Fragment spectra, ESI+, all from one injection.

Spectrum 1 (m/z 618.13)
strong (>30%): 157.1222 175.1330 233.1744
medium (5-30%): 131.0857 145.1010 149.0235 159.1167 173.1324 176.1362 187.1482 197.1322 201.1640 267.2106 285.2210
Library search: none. Formula: undetermined. Fragments with one fitting formula: 131.0857 C10H11+. RT = 60.8 min

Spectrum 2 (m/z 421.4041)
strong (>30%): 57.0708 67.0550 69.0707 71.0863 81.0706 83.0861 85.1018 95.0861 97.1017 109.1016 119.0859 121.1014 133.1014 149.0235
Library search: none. Formula: undetermined. Fragments with one fitting formula: 121.1014 C9H13+, 119.0859 C9H11+, 109.1016 C8H13+, 97.1017 C7H13+, 95.0861 C7H11+, 85.1018 C6H13+, 83.0861 C6H11+, 81.0706 C6H9+, 71.0863 C5H11+, 69.0707 C5H9+, 67.0550 C5H7+. RT = 61.1 min

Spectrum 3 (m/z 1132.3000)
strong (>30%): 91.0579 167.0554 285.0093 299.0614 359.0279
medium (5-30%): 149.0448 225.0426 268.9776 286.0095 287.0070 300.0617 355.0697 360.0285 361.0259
Likely siloxane background ion. RT = 60.7 min

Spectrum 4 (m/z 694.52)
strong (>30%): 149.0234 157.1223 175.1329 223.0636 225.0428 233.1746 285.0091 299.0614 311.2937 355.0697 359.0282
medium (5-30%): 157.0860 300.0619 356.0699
Likely siloxane background ion. RT = 60.8 min

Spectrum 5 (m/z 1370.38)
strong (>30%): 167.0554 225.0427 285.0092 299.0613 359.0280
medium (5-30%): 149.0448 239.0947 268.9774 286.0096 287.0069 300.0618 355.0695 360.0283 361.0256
Likely siloxane background ion. RT = 61.0 min

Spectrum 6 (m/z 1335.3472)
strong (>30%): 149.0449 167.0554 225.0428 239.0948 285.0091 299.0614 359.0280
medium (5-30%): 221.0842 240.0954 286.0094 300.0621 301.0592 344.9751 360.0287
Likely siloxane background ion. RT = 60.9 min

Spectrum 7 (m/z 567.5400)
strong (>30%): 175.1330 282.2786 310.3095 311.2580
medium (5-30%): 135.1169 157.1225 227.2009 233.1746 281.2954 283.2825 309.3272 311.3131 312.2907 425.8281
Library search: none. Formula: undetermined. RT = 60.9 min

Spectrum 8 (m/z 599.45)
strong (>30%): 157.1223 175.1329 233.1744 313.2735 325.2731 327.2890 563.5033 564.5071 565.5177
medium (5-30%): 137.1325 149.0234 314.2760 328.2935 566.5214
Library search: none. Formula: undetermined. RT = 60.7 min

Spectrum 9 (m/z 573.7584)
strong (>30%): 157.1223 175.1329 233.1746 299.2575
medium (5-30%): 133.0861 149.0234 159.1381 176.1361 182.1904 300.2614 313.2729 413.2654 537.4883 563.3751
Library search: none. Formula: undetermined. RT = 61.0 min

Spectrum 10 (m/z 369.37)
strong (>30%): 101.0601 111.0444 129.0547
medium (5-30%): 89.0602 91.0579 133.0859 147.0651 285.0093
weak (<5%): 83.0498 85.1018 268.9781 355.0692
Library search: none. Formula: undetermined. Fragments with one fitting formula: 111.0444 C6H7O2+, 101.0601 C5H9O2+, 89.0602 C4H9O2+. RT = 61.0 min

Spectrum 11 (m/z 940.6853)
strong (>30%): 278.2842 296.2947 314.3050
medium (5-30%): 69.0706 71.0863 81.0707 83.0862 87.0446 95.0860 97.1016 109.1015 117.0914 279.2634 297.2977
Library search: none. Formula: undetermined. Fragments with one fitting formula: 117.0914 C6H13O2+, 109.1015 C8H13+, 97.1016 C7H13+, 95.0860 C7H11+, 87.0446 C4H7O2+, 83.0862 C6H11+, 81.0707 C6H9+, 71.0863 C5H11+, 69.0706 C5H9+. RT = 61.2 min

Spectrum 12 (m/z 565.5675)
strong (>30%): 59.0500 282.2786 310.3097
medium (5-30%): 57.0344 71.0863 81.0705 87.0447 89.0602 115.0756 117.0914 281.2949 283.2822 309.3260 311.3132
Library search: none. Formula: undetermined. Fragments with one fitting formula: 117.0914 C6H13O2+, 115.0756 C6H11O2+, 89.0602 C4H9O2+, 87.0447 C4H7O2+, 81.0705 C6H9+, 71.0863 C5H11+, 59.0500 C3H7O+. RT = 60.7 min

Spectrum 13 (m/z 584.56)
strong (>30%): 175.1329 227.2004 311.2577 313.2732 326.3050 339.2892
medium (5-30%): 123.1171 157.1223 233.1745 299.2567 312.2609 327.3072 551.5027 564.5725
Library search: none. Formula: undetermined. Fragments with one fitting formula: 123.1171 C9H15+. RT = 61.0 min

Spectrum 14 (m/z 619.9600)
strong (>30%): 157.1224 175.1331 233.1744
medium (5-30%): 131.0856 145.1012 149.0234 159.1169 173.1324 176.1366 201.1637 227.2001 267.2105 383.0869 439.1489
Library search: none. Formula: undetermined. Fragments with one fitting formula: 131.0856 C10H11+. RT = 60.9 min

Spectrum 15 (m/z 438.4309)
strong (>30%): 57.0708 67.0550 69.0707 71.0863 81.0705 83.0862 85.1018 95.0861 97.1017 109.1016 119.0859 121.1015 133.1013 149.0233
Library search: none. Formula: undetermined. Fragments with one fitting formula: 121.1015 C9H13+, 119.0859 C9H11+, 109.1016 C8H13+, 97.1017 C7H13+, 95.0861 C7H11+, 85.1018 C6H13+, 83.0862 C6H11+, 81.0705 C6H9+, 71.0863 C5H11+, 69.0707 C5H9+, 67.0550 C5H7+. RT = 60.8 min

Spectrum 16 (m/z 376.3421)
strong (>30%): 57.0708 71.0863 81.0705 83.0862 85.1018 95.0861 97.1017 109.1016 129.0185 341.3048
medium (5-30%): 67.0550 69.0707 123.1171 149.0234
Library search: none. Formula: undetermined. Fragments with one fitting formula: 123.1171 C9H15+, 109.1016 C8H13+, 97.1017 C7H13+, 95.0861 C7H11+, 85.1018 C6H13+, 83.0862 C6H11+, 81.0705 C6H9+, 71.0863 C5H11+, 69.0707 C5H9+, 67.0550 C5H7+. RT = 60.9 min

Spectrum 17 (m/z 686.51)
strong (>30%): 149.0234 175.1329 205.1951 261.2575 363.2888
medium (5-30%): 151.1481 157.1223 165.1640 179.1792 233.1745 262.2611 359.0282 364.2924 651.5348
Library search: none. Formula: undetermined. Fragments with one fitting formula: 165.1640 C12H21+. RT = 61.1 min

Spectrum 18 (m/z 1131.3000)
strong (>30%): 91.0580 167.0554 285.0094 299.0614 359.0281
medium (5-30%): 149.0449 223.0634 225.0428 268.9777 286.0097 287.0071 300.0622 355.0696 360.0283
Likely siloxane background ion. RT = 60.9 min

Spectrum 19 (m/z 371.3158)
strong (>30%): 71.0863 73.0476 101.0602 111.0445 129.0549
medium (5-30%): 55.0551 57.0708 83.0499 89.0604 91.0580 130.0583 147.0653 285.0097 286.0099
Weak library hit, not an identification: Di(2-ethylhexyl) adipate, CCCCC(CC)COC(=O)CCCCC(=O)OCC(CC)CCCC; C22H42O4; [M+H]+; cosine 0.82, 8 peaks. Formula: undetermined. Fragments with one fitting formula: 129.0549 C6H9O3+, 111.0445 C6H7O2+, 101.0602 C5H9O2+, 89.0604 C4H9O2+, 83.0499 C5H7O+, 71.0863 C5H11+. RT = 60.9 min

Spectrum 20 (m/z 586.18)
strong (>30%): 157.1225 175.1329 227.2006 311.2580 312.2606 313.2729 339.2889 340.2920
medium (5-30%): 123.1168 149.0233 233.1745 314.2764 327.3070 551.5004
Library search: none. Formula: undetermined. RT = 61.0 min

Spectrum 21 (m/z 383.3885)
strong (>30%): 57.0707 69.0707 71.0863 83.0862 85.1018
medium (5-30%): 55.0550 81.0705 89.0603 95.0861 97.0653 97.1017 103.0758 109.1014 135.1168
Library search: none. Formula: undetermined. Fragments with one fitting formula: 109.1014 C8H13+, 103.0758 C5H11O2+, 97.1017 C7H13+, 97.0653 C6H9O+, 95.0861 C7H11+, 89.0603 C4H9O2+, 85.1018 C6H13+, 83.0862 C6H11+, 81.0705 C6H9+, 71.0863 C5H11+, 69.0707 C5H9+, 55.0550 C4H7+. Commonly read as 89.0603 (polyethylene glycol unit), though other structures fit. RT = 60.9 min

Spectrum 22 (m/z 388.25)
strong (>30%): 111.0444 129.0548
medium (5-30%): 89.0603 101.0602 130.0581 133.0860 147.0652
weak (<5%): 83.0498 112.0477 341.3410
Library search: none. Formula: undetermined. Fragments with one fitting formula: 129.0548 C6H9O3+, 111.0444 C6H7O2+, 101.0602 C5H9O2+, 89.0603 C4H9O2+. Commonly read as 89.0603 (polyethylene glycol unit), though other structures fit. RT = 61.2 min

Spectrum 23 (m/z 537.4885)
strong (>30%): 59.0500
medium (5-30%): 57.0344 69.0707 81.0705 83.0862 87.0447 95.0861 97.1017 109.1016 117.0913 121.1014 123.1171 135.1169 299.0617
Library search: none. Formula: undetermined. Fragments with one fitting formula: 123.1171 C9H15+, 121.1014 C9H13+, 117.0913 C6H13O2+, 109.1016 C8H13+, 97.1017 C7H13+, 95.0861 C7H11+, 87.0447 C4H7O2+, 83.0862 C6H11+, 81.0705 C6H9+, 69.0707 C5H9+, 59.0500 C3H7O+. RT = 61.0 min

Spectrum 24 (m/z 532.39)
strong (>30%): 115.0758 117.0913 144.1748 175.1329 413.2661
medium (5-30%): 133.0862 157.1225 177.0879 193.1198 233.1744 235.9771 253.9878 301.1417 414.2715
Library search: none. Formula: undetermined. Fragments with one fitting formula: 117.0913 C6H13O2+, 115.0758 C6H11O2+. RT = 61.0 min

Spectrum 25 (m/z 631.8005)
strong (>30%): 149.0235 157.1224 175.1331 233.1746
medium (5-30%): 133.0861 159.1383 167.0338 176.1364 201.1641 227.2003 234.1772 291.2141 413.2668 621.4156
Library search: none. Formula: undetermined. Fragments with one fitting formula: 159.1383 C9H19O2+. RT = 60.9 min

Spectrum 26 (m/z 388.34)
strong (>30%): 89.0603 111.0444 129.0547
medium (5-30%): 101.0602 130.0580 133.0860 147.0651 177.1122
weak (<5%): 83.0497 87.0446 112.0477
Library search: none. Formula: undetermined. Fragments with one fitting formula: 111.0444 C6H7O2+, 101.0602 C5H9O2+, 89.0603 C4H9O2+. Commonly read as 89.0603 (polyethylene glycol unit), though other structures fit. RT = 61.0 min

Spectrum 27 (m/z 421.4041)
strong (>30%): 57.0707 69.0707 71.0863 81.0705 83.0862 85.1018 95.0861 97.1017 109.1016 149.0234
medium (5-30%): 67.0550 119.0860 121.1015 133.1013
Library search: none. Formula: undetermined. Fragments with one fitting formula: 121.1015 C9H13+, 119.0860 C9H11+, 109.1016 C8H13+, 97.1017 C7H13+, 95.0861 C7H11+, 85.1018 C6H13+, 83.0862 C6H11+, 81.0705 C6H9+, 71.0863 C5H11+, 69.0707 C5H9+, 67.0550 C5H7+. RT = 60.7 min

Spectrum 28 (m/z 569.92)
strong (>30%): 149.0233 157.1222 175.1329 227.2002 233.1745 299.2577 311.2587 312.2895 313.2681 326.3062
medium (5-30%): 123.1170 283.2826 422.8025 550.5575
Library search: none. Formula: undetermined. Fragments with one fitting formula: 123.1170 C9H15+. RT = 60.8 min

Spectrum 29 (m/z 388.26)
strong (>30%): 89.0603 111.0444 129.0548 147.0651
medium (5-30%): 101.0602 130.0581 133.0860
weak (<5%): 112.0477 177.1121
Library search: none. Formula: undetermined. Fragments with one fitting formula: 129.0548 C6H9O3+, 111.0444 C6H7O2+, 101.0602 C5H9O2+, 89.0603 C4H9O2+. Commonly read as 89.0603 (polyethylene glycol unit), though other structures fit. RT = 60.8 min

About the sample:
Sample origin: Theonella swinhoei
Instrument: Q Exactive
Strain: yellow chemotype
Material: whole sponge
Dataset: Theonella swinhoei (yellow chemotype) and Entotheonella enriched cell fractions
